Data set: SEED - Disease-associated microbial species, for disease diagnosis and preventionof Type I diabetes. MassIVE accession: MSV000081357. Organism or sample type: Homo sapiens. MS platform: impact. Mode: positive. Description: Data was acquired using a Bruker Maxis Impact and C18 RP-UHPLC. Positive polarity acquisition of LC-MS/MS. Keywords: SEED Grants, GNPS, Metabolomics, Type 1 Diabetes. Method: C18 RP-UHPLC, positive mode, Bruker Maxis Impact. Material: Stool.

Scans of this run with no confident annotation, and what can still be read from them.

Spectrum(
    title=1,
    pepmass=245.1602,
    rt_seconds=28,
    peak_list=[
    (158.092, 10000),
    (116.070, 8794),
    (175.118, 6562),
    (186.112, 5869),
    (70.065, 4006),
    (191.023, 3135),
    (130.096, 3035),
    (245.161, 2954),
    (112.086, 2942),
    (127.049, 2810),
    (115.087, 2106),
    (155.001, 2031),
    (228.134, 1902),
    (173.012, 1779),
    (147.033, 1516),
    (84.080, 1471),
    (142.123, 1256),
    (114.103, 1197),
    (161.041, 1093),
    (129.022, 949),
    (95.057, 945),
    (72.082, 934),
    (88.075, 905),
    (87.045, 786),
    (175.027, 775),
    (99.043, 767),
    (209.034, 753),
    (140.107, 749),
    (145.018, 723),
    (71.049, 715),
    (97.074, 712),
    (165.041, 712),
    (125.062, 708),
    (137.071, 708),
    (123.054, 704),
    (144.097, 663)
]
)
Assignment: Ion C10H21N4O3+, likely [M+H]+ of C10H20N4O3; structure open. Class: Carboxylic acids and derivatives. A better scan would help confirm this. Estimated probability 0.85.
Fragment ions: 70.065 C4H8N+ | 71.049 C4H7O+ | 72.082 C4H10N+ | 84.080 C5H10N+ | 87.045 C4H7O2+ | 88.075 C4H10NO+ | 97.074 C5H9N2+ | 99.043 C5H7O2+ | 112.086 C5H10N3+ | 114.103 C5H12N3+ | 115.087 C5H11N2O+ | 116.070 C5H10NO2+ | 123.054 C6H7N2O+ | 127.049 C5H7N2O2+ | 130.096 C5H12N3O+ | 137.071 C7H9N2O+ | 140.107 C8H14NO+ | 142.123 C8H16NO+ | 158.092 C6H12N3O2+ | 175.118 C6H15N4O2+ | 186.112 C9H16NO3+ | 228.134 C10H18N3O3+ | 245.161 C10H21N4O3+ precursor

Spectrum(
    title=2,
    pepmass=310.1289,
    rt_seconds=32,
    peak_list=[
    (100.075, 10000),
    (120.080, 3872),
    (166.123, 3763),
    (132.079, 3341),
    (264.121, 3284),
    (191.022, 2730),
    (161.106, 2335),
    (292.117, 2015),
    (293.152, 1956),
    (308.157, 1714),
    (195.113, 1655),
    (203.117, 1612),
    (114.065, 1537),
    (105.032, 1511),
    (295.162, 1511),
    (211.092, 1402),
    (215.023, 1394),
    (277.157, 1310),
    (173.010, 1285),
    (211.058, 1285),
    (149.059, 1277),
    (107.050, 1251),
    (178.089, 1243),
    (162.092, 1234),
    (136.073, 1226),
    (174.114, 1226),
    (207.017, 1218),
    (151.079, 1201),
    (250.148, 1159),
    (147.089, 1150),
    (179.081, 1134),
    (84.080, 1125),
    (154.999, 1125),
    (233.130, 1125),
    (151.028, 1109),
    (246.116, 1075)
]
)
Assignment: Tentative composition C15H20NO6+. Estimated probability 0.54.
Fragment ions: 84.080 C5H10N+ | 100.075 C5H10NO+ | 105.032 C7H5O+ | 107.050 C7H7O+ | 120.080 C8H10N+ | 132.079 C9H10N+ | 149.059 C9H9O2+ | 162.092 C10H12NO+ | 166.123 C10H16NO+ | 174.114 C8H16NO3+ | 211.058 C10H11O5+ | 264.121 C14H18NO4+ | 292.117 C15H18NO5+

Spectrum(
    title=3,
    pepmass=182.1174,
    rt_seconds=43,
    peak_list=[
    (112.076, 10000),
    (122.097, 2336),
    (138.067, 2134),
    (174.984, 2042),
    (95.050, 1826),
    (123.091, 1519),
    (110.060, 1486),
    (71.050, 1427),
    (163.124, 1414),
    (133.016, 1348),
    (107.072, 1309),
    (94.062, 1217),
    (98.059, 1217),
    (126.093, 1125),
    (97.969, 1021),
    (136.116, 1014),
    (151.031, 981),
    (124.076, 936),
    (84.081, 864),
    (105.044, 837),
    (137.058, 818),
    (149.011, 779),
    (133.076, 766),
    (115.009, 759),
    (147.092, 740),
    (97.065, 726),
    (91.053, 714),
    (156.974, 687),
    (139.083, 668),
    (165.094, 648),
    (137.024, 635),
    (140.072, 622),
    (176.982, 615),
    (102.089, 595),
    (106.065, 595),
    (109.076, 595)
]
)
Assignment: Ion C10H16NO2+, likely [M+H]+ of C10H15NO2; structure open. Estimated probability 0.83.
Fragment ions: 71.050 C4H7O+ | 84.081 C5H10N+ | 91.053 C7H7+ | 95.050 C6H7O+ | 97.065 C6H9O+ | 98.059 C5H8NO+ | 106.065 C7H8N+ | 110.060 C6H8NO+ | 112.076 C6H10NO+ | 122.097 C8H12N+ | 124.076 C7H10NO+ | 126.093 C7H12NO+ | 137.058 C8H9O2+

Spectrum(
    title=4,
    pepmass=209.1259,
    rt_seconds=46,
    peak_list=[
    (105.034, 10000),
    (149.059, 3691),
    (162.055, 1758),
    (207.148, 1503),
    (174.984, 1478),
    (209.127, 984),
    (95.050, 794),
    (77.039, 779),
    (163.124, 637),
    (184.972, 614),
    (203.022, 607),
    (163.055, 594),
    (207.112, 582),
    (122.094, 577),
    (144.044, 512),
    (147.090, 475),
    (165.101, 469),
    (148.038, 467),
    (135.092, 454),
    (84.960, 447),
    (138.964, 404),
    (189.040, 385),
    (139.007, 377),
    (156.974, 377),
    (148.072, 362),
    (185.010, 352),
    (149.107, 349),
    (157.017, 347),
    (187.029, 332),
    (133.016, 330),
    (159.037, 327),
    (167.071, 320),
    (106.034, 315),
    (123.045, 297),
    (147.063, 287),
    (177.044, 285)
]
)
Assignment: Tentative composition C11H17N2O2+. Estimated probability 0.88.
Fragment ions: 77.039 C6H5+ | 95.050 C6H7O+ | 105.034 C7H5O+ | 122.094 C8H12N+ | 135.092 C8H11N2+ | 147.090 C9H11N2+ | 149.059 C9H9O2+ | 163.124 C10H15N2+ | 165.101 C9H13N2O+ | 209.127 C11H17N2O2+ precursor

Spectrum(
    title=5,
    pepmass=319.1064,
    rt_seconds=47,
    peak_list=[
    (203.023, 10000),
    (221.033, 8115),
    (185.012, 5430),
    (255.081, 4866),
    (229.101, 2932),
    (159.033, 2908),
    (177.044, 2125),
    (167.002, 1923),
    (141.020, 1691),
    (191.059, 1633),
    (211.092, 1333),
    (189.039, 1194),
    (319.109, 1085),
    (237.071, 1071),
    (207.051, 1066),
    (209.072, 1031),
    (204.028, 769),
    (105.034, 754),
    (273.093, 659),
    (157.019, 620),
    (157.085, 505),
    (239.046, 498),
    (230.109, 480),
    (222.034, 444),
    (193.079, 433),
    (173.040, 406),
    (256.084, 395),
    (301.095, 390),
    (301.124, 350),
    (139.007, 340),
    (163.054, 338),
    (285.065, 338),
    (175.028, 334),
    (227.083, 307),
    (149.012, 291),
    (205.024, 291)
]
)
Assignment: Ranked ion formulas (unconfirmed): C11H19N4O5S+ (100% of fragment height).

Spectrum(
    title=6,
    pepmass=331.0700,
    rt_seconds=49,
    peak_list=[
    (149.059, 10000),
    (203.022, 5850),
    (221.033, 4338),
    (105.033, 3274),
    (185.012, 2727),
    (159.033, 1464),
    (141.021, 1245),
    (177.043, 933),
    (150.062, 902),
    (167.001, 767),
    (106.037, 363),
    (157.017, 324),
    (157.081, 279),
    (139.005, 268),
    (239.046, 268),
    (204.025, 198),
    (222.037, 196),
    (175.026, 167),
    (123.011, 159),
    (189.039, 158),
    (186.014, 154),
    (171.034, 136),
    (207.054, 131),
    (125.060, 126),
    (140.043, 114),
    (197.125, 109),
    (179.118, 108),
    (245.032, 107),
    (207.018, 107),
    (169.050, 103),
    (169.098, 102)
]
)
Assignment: Ranked ion formulas (unconfirmed): C12H16N2O7P+ (97% of fragment height). Neutral losses: C6H10O4 to 185.012.

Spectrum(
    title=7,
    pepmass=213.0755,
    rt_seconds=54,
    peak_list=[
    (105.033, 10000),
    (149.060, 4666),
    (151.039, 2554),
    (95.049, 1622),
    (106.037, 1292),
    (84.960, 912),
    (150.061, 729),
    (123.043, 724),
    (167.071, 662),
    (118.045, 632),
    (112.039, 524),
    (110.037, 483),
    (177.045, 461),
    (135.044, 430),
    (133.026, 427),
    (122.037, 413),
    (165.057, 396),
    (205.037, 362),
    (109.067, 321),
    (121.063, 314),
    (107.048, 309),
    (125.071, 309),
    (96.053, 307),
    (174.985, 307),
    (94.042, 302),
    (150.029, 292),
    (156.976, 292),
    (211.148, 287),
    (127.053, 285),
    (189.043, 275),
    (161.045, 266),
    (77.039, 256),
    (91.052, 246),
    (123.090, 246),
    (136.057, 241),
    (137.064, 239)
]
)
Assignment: Ion C10H13O5+, likely [M+H]+ of C10H12O5; structure open. Estimated probability 0.89.
Fragment ions: 95.049 C6H7O+ | 105.033 C7H5O+ | 123.043 C7H7O2+ | 133.026 C8H5O2+ | 135.044 C8H7O2+ | 149.060 C9H9O2+ | 151.039 C8H7O3+ | 167.071 C9H11O3+

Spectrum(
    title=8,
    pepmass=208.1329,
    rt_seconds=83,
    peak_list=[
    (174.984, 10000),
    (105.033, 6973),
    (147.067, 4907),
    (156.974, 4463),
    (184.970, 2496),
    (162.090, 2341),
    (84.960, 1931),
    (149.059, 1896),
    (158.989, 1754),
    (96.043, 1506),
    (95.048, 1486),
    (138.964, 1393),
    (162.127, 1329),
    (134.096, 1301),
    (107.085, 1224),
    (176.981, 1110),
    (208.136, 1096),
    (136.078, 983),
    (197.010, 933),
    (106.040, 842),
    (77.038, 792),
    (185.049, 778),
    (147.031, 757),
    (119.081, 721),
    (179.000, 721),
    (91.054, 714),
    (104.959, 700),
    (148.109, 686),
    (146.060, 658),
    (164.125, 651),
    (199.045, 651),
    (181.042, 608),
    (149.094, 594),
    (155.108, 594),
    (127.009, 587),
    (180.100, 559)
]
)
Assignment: Tentative composition C12H18NO2+.

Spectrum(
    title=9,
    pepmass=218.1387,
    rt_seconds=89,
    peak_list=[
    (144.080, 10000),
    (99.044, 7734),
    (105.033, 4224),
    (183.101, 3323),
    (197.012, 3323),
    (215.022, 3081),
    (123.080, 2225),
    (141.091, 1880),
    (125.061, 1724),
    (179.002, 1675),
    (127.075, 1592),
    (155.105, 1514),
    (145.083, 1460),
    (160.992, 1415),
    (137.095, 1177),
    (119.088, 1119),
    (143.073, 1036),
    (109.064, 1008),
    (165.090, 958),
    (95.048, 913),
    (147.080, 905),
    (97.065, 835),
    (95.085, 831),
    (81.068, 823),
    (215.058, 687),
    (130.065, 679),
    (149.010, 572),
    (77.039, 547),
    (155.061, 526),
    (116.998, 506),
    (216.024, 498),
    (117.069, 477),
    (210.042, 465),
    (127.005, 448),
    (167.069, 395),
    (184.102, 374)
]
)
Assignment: The ion is C10H20NO4+. Estimated probability 0.93.
Fragment ions: 77.039 C6H5+ | 81.068 C6H9+ | 95.048 C6H7O+ | 95.085 C7H11+ | 97.065 C6H9O+ | 99.044 C5H7O2+ | 105.033 C7H5O+ | 109.064 C7H9O+ | 117.069 C9H9+ | 123.080 C8H11O+ | 125.061 C7H9O2+ | 127.075 C7H11O2+ | 137.095 C9H13O+ | 141.091 C8H13O2+ | 147.080 C10H11O+ | 155.105 C9H15O2+ | 165.090 C10H13O2+ | 183.101 C10H15O3+

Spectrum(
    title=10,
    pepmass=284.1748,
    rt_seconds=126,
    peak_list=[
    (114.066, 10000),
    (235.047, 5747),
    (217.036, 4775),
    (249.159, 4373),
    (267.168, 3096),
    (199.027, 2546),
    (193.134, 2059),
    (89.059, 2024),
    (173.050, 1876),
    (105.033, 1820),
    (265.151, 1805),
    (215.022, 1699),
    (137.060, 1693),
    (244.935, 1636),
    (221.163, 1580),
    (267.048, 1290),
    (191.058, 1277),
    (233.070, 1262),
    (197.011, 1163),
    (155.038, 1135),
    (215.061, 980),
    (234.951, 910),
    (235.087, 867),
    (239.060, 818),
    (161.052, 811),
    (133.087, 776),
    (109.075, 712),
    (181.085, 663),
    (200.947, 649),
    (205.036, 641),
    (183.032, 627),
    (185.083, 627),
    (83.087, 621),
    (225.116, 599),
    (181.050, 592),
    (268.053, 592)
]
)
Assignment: By mass alone: 89.059 C4H9O2+, 83.087 C6H11+. Often a marker: 89.059 (polyethylene glycol unit); isomers are possible.

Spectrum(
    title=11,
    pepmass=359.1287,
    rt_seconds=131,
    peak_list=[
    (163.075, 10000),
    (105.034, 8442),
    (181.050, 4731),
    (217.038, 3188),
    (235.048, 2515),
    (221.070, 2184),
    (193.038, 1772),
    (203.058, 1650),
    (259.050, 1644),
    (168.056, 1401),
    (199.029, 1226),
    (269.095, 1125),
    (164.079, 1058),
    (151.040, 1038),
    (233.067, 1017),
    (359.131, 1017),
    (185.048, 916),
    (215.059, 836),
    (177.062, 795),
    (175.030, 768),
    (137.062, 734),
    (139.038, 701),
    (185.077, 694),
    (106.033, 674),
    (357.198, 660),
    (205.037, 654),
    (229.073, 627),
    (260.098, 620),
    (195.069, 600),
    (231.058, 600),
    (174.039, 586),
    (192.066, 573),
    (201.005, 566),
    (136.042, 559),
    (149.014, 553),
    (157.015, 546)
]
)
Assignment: No annotation.

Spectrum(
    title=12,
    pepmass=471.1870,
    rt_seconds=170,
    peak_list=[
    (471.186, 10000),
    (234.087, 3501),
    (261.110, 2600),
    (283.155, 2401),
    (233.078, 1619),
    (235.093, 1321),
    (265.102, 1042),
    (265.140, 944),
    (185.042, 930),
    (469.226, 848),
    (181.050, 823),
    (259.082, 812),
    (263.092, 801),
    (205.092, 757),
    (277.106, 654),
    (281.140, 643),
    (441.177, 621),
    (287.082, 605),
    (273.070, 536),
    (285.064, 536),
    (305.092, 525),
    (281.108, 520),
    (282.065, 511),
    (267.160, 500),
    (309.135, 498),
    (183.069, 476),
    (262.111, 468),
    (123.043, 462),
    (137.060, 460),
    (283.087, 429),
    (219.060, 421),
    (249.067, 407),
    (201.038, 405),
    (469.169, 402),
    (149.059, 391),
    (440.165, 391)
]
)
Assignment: Ion C20H32NaO11+, likely [M+Na]+ of C20H32O11; structure open. A better scan would help confirm this. Estimated probability 0.93.
Candidates for C20H32O11 [M+Na]+, with the chance of each: 0.15 COc1cc(CCCO)cc(OC)c1OC(CO)COC1OC(CO)C(O)C(O)C1O (in silico) | 0.08 COc1cc(OC(CO)COC2OC(CO)C(O)C(O)C2O)c(OC)cc1CCCO | 0.77 not listed
Fragment ions: 137.060 C8H9O2+ | 149.059 C9H9O2+ | 181.050 C9H9O4+ | 219.060 C10H12NaO4+ | 259.082 C11H15O7+ | 261.110 C13H18NaO4+ | 265.102 C12H18NaO5+ | 267.160 C15H23O4+ | 277.106 C13H18NaO5+ | 281.140 C15H21O5+ | 283.155 C15H23O5+ | 309.135 C16H21O6+ | 441.177 C19H30NaO10+ | 471.186 C20H32NaO11+ precursor

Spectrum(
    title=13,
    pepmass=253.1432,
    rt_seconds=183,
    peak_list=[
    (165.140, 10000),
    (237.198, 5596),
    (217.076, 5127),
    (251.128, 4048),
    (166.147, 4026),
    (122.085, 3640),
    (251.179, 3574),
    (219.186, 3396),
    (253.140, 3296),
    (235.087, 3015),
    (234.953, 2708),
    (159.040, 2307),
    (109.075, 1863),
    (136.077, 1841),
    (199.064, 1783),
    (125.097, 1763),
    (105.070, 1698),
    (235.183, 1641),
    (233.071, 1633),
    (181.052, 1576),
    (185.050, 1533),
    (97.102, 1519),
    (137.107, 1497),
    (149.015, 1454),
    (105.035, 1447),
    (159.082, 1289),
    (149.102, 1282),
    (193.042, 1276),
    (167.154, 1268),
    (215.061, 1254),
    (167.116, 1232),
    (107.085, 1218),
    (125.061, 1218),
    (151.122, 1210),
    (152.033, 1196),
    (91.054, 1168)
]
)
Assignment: Neutral losses: C6H10O4 to 107.085. By mass alone: 97.102 C7H13+.

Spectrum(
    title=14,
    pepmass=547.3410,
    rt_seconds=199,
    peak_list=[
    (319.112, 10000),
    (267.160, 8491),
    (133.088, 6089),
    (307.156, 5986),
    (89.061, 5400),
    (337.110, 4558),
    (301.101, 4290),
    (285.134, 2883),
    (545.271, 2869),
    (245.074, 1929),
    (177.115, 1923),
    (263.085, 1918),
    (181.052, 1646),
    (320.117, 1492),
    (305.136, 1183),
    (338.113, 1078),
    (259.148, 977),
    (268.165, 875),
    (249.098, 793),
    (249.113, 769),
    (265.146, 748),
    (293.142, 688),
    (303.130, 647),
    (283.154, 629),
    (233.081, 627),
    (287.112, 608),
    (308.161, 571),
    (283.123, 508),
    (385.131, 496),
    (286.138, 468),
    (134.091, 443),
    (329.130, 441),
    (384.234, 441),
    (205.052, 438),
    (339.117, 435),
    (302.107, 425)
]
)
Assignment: Ranked ion formulas (unconfirmed): C27H51N2O7S+ (95% of fragment height). By mass alone: 89.061 C4H9O2+. Often a marker: 89.061 (polyethylene glycol unit); isomers are possible.

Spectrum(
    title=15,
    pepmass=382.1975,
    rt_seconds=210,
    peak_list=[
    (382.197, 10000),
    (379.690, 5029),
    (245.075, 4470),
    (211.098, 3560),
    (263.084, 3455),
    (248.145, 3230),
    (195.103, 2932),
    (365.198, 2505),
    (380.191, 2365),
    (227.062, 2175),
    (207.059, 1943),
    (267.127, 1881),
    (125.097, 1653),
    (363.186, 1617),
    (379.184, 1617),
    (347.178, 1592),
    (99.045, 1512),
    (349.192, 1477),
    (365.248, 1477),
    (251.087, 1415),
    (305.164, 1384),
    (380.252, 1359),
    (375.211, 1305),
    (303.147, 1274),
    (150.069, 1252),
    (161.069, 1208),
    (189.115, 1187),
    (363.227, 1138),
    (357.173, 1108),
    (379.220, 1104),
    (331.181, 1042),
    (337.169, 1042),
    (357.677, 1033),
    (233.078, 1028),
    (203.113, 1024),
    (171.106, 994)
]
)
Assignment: By mass alone: 99.045 C5H7O2+.

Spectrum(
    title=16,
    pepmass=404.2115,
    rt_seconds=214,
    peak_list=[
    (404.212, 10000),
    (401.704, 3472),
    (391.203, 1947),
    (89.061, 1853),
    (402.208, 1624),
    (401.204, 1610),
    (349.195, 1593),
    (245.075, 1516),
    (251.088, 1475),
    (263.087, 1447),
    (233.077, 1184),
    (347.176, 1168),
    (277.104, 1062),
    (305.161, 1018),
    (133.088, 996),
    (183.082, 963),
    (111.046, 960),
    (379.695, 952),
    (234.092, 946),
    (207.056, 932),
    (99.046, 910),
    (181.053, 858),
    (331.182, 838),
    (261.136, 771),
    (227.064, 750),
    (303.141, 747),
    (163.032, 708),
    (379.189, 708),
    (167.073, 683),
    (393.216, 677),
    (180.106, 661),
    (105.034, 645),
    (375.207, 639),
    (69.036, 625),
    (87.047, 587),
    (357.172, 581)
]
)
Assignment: By mass alone: 99.046 C5H7O2+, 89.061 C4H9O2+. Often a marker: 89.061 (polyethylene glycol unit); isomers are possible.
